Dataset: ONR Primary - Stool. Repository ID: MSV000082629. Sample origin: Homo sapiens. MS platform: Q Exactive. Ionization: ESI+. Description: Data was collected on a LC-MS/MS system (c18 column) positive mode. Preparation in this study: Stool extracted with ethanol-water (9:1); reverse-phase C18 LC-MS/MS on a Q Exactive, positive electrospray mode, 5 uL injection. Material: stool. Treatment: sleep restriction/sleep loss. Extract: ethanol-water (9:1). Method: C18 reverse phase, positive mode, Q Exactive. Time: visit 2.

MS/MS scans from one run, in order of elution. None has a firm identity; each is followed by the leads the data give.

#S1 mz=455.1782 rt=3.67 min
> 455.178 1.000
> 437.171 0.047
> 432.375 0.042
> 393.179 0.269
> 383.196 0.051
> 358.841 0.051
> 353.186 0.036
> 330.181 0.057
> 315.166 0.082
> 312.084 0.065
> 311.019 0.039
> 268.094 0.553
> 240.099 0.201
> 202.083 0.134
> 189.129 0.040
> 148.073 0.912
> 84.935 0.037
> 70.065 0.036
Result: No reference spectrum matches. Ranked ion formulas (unconfirmed): C22H28N2NaO7+ (74% of fragment height).

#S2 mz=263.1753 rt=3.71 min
> 178.159 0.071 = C12H20N+ loss of C3H3NO2
> 139.094 0.069
> 138.091 1.000 = C8H12NO+
> 126.091 0.387 = C7H12NO+
> 87.044 0.035
Result: Tentative composition C15H23N2O2+. Possibly formed in the source. Estimated probability 0.89.

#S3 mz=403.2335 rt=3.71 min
> 294.188 0.031
> 293.185 0.392 = C16H25N2O3+
> 275.176 0.090 = C16H23N2O2+
> 180.102 0.175 = C10H14NO2+
> 168.102 1.000 = C9H14NO2+
> 150.091 0.126 = C9H12NO+
> 126.092 0.097 = C7H12NO+
> 111.055 0.181 = C5H7N2O+
> 108.081 0.193 = C7H10N+
> 83.086 0.079 = C6H11+
> 55.055 0.039
Result: Tentative composition C21H31N4O4+. Estimated probability 0.60.

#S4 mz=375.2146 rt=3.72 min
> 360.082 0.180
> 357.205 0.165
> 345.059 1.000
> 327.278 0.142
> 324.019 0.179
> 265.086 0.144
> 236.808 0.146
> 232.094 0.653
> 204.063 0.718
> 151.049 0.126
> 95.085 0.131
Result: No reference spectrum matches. No formula scored well. Precursor loses H2O to 357.205. Fragments with one fitting formula: 95.085 C7H11+.

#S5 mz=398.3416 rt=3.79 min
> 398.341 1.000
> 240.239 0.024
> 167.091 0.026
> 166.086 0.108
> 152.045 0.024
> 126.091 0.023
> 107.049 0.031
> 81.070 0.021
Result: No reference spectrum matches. No formula scored well. Fragments with one fitting formula: 152.045 C6H6N3O2+, 126.091 C7H12NO+, 107.049 C7H7O+, 81.070 C6H9+.

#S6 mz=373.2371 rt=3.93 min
> 373.238 1.000 = C23H33O4+ (precursor)
> 355.227 0.568 = C23H31O3+ loss of H2O
> 355.189 0.268
> 337.216 0.149 = C23H29O2+ loss of 2 H2O
> 327.231 0.409 = C22H31O2+ loss of CH2O2
> 313.215 0.598
> 239.143 0.155 = C17H19O+
> 225.128 0.165 = C16H17O+
> 199.111 0.166 = C14H15O+
> 159.117 0.154 = C12H15+
> 157.101 0.312 = C12H13+
> 145.101 0.243 = C11H13+
> 131.086 0.246 = C10H11+
> 113.096 0.282 = C7H13O+
> 109.101 0.297 = C8H13+
> 95.085 0.354 = C7H11+
> 81.070 0.401 = C6H9+
> 69.070 0.289 = C5H9+
Result: The ion is C23H33O4+. Estimated probability 0.99.

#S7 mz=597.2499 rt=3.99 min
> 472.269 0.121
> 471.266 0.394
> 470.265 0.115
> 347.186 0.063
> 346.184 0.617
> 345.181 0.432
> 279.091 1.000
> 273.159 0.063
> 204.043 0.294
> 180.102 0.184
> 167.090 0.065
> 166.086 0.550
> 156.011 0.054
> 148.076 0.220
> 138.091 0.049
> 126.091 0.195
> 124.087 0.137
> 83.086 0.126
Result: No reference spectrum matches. Ranked ion formulas (unconfirmed): C27H42N4O7PS+ (100% of fragment height). Fragments with one fitting formula: 126.091 C7H12NO+, 124.087 C6H10N3+, 83.086 C6H11+.

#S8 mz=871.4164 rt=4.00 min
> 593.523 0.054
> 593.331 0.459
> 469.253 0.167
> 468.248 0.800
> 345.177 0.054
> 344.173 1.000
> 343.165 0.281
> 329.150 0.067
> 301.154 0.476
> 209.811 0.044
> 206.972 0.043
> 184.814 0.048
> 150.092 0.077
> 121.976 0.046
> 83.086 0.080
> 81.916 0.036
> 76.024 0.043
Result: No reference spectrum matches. No formula scored well. Fragments with one fitting formula: 150.092 C9H12NO+, 83.086 C6H11+.

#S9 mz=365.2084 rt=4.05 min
> 319.166 0.052 = C17H23N2O4+ loss of C2H6O
> 301.153 0.057
> 291.169 0.141 = C16H23N2O3+ loss of C3H6O2
> 273.160 0.219 = C16H21N2O2+ loss of C3H8O3
> 240.123 0.126 = C12H18NO4+
> 231.149 0.148 = C14H19N2O+
> 222.113 0.053 = C12H16NO3+
> 194.082 0.124 = C10H12NO3+
> 180.102 0.071 = C10H14NO2+
> 166.086 1.000 = C9H12NO2+
> 152.071 0.061 = C8H10NO2+
> 148.076 0.521 = C9H10NO+
> 138.091 0.079 = C8H12NO+
> 136.076 0.075 = C8H10NO+
> 126.091 0.057 = C7H12NO+
> 95.086 0.047 = C7H11+
Result: Tentative composition C19H29N2O5+. Estimated probability 0.75.

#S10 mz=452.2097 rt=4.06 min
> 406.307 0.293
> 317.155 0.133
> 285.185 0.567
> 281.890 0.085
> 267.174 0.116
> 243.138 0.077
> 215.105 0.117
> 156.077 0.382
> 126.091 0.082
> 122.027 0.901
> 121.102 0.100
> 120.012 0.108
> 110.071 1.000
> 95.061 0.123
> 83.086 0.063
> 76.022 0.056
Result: Ion C23H34NO6S+, likely [M+H]+ of C23H33NO6S; structure open.

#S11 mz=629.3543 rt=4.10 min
> 321.179 0.313
> 309.180 0.659 = C16H25N2O4+
> 303.170 0.616 = C17H23N2O3+
> 291.170 1.000 = C16H23N2O3+
> 279.091 0.257 = C20H11N2+
> 275.176 0.087 = C16H23N2O2+
> 226.108 0.065 = C11H16NO4+
> 208.097 0.075 = C11H14NO3+
> 184.096 0.424 = C9H14NO3+
> 180.102 0.357 = C10H14NO2+
> 178.087 0.069 = C10H12NO2+
> 168.102 0.236 = C9H14NO2+
> 166.086 0.526 = C9H12NO2+
> 150.091 0.064 = C9H12NO+
> 126.091 0.849 = C7H12NO+
> 108.081 0.066 = C7H10N+
> 83.086 0.245 = C6H11+
> 55.055 0.097 = C4H7+
Result: Tentative composition C33H49N4O8+. Estimated probability 0.59.

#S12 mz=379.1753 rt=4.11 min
> 261.113 0.264 = C15H17O4+
> 233.117 0.317 = C14H17O3+
> 177.960 0.057
> 175.075 0.114 = C11H11O2+
> 171.101 1.000 = C9H15O3+
> 153.091 0.271 = C9H13O2+
> 95.049 0.094 = C6H7O+
> 93.070 0.067 = C7H9+
> 83.049 0.872 = C5H7O+
> 74.882 0.062
> 67.055 0.056 = C5H7+
> 55.055 0.341 = C4H7+
Result: Tentative composition C20H27O7+. Class: Prenol lipids. Estimated probability 0.86.
Ranked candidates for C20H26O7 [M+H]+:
C=C1C(=O)OC2C1C(OC(=O)C(C)=CC)C(O)C(C=O)C1CCC(C)(O)C12 (0.13)
not listed (0.87)

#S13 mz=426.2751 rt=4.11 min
> 426.275 1.000 = C25H36N3O3+ (precursor)
> 302.195 0.089
> 301.190 0.903 = C18H25N2O2+
> 301.158 0.032
> 300.181 0.073
> 283.112 0.027
> 202.084 0.040
> 180.102 0.037 = C10H14NO2+
> 148.073 0.033
> 126.091 0.101 = C7H12NO+
> 122.096 0.125 = C8H12N+
> 95.049 0.028
> 83.086 0.106 = C6H11+
> 55.055 0.033
Result: Tentative composition C25H36N3O3+. Estimated probability 0.69.

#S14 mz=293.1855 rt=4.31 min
> 293.183 0.040 = C16H25N2O3+ (precursor)
> 275.175 0.050 = C16H23N2O2+ loss of H2O
> 169.105 0.060
> 168.102 1.000 = C9H14NO2+
> 150.091 0.130 = C9H12NO+
> 126.091 0.074 = C7H12NO+
> 108.081 0.356 = C7H10N+
> 95.085 0.049 = C7H11+
> 83.086 0.054 = C6H11+
> 81.070 0.047 = C6H9+
> 67.055 0.034
> 55.055 0.045 = C4H7+
Result: Tentative composition C16H25N2O3+. This spectrum alone may not be enough to confirm it. Estimated probability 0.75.

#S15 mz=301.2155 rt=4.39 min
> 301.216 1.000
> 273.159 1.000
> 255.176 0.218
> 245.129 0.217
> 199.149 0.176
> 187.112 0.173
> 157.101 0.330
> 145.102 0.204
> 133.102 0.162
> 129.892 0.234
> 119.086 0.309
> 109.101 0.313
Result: Tentative composition C20H29O2+.

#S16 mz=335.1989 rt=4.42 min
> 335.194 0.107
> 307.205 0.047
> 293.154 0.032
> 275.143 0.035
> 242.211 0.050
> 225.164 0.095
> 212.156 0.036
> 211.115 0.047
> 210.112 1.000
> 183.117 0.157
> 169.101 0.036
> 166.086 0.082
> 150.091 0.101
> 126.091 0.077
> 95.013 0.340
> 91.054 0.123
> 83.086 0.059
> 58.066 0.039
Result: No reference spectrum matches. Ranked ion formulas (unconfirmed): C15H31N2O4S+ (74% of fragment height). Fragments with one fitting formula: 126.091 C7H12NO+, 95.013 C5H3O2+, 91.054 C7H7+, 83.086 C6H11+.

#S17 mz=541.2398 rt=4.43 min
> 541.239 1.000 = C28H38NaO9+ (precursor)
> 481.219 0.264 = C26H34NaO7+ loss of C2H4O2
> 437.227 0.035
> 374.228 0.034
> 159.117 0.034 = C12H15+
> 143.138 0.030
> 81.070 0.038 = C6H9+
Result: Tentative composition C28H38NaO9+. Estimated probability 0.85.
Ranked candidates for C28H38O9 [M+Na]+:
CC(=O)OC(C)(CC(=O)C1(CC(=O)O)CCC2C3CCC4=CC(=O)CCC4(C)C3C(O)CC21C)C(=O)O (0.11)
Albopilosin A, derivative of, C=C1C(=O)C23C(OC(C)=O)CC4C(C)(COC(C)=O)CCCC4(C)C2CC(OC(C)=O)C1C3OC(C)=O (0.05)
not listed (0.84)

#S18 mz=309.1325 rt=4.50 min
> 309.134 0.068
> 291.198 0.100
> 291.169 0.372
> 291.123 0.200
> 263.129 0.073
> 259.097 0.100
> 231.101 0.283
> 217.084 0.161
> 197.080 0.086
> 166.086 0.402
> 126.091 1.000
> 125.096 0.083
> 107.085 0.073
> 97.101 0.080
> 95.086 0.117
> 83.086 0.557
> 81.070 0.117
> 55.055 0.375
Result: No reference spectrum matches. No formula scored well. Precursor loses H2O to 291.123. Fragments with one fitting formula: 126.091 C7H12NO+, 107.085 C8H11+, 97.101 C7H13+, 95.086 C7H11+, 83.086 C6H11+, 81.070 C6H9+, 55.055 C4H7+.

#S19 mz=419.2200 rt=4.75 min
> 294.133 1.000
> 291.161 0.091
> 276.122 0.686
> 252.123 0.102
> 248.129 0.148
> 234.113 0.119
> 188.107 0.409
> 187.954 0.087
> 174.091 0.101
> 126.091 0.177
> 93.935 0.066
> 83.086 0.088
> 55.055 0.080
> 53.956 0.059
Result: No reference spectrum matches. No formula scored well. Fragments with one fitting formula: 126.091 C7H12NO+, 83.086 C6H11+, 55.055 C4H7+.

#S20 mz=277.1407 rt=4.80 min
> 277.141 1.000 = C14H22NaO4+ (precursor)
> 225.795 0.025
> 204.195 0.025
> 149.132 0.089 = C11H17+
> 147.117 0.029 = C11H15+
> 147.080 0.028 = C10H11O+
> 135.117 0.106 = C10H15+
> 121.101 0.095 = C9H13+
> 119.086 0.038 = C9H11+
> 107.086 0.085 = C8H11+
> 105.070 0.079 = C8H9+
> 99.080 0.026 = C6H11O+
> 95.086 0.048 = C7H11+
> 93.070 0.108 = C7H9+
> 85.065 0.031 = C5H9O+
> 81.070 0.045 = C6H9+
> 79.054 0.046 = C6H7+
> 67.055 0.072 = C5H7+
Result: Ion C14H22NaO4+, likely [M+Na]+ of C14H22O4; structure open. Estimated probability 0.87.

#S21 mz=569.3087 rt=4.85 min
> 569.312 1.000 = C32H42N4NaO4+ (precursor)
> 500.749 0.072
> 494.182 0.088
> 444.226 0.151 = C25H31N3NaO3+
> 400.236 0.542 = C24H31N3NaO+
> 382.726 0.072
> 296.923 0.069
> 267.146 0.440
> 212.915 0.062
> 148.073 0.120 = C7H11NNaO+
> 130.846 0.052
> 89.940 0.063
> 69.919 0.067
Result: Ion C32H42N4NaO4+, likely [M+Na]+ of C32H42N4O4; structure open. Class: Tetrapyrroles and derivatives. Another ion of the same compound would help confirm this. Estimated probability 0.75.

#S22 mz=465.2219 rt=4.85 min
> 465.223 1.000 = C26H34NaO6+ (precursor)
> 123.979 0.059
> 107.086 0.056 = C8H11+
> 95.085 0.061 = C7H11+
> 85.026 0.052 = C2H6NaO2+
> 76.884 0.046
Result: Tentative composition C26H34NaO6+. Another ion of the same compound would help confirm this. Estimated probability 0.60.

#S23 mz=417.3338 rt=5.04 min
> 417.335 0.198 = C22H45N2O5+ (precursor)
> 399.324 0.653
> 381.318 0.188
> 348.855 0.053
> 284.296 0.076 = C18H38NO+
> 266.284 1.000 = C18H36N+
> 227.181 0.069
> 173.133 0.068 = C13H17+
> 159.117 0.090 = C12H15+
> 145.101 0.080 = C11H13+
> 133.101 0.055 = C10H13+
> 109.101 0.234 = C8H13+
> 107.086 0.062 = C8H11+
> 95.086 0.204 = C7H11+
> 94.047 0.050
> 81.070 0.079 = C6H9+
> 67.055 0.063 = C5H7+
> 55.055 0.051 = C4H7+
Result: Tentative composition C22H45N2O5+. Estimated probability 0.61.

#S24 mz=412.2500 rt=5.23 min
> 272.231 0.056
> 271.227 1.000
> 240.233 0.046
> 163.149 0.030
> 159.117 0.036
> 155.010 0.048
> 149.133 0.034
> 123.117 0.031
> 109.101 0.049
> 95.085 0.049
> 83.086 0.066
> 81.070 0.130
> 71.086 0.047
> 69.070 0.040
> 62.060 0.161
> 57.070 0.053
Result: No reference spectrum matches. Ranked ion formulas (unconfirmed): C22H38NO4S+ (80% of fragment height). Fragments with one fitting formula: 83.086 C6H11+, 81.070 C6H9+, 62.060 C2H8NO+, 57.070 C4H9+.

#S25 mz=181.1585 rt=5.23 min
> 181.159 1.000 = C12H21O+ (precursor)
> 163.148 0.666 = C12H19+ loss of H2O
> 148.962 0.086
> 140.952 0.077
> 140.068 0.174
> 139.988 0.182
> 121.101 0.268 = C9H13+ loss of C3H8O
> 116.972 0.696
> 107.086 0.353 = C8H11+ loss of C4H10O
> 107.049 0.162
> 97.101 0.231 = C7H13+ loss of C5H8O
> 97.065 0.086 = C6H9O+ loss of C6H12
> 95.086 0.261 = C7H11+ loss of C5H10O
> 93.070 0.239 = C7H9+ loss of C5H12O
> 83.086 0.498 = C6H11+ loss of C6H10O
> 81.070 0.338 = C6H9+
> 69.070 0.329 = C5H9+
> 55.055 0.258 = C4H7+
Result: The ion is C12H21O+. Estimated probability 1.00.
